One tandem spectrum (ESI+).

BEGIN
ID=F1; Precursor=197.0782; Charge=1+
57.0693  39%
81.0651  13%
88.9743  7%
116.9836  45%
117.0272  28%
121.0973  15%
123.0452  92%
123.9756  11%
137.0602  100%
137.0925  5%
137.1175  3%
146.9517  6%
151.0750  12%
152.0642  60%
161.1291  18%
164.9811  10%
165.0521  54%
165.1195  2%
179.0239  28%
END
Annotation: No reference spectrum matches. Formula: undetermined. Losses from the precursor: CH4O to 165.0521. Observed at 907 s.

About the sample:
Organism or sample type: Mus musculus
MS platform: 6545 Q-TOF LC/MS
Latitude and longitude as deposited: 40.00 N, 83.02 W
Treatment: untreated
Material: bronchoalveolar lavage fluid
Extract: chloroform-methanol-water (1:3:1)
Health: healthy
Dataset: Metadata upload MSV000089900 -GNPS - Untargeted metabolomics of mice BALF (treatment of ARDS with engineered EVs) (POSITIVE mode)
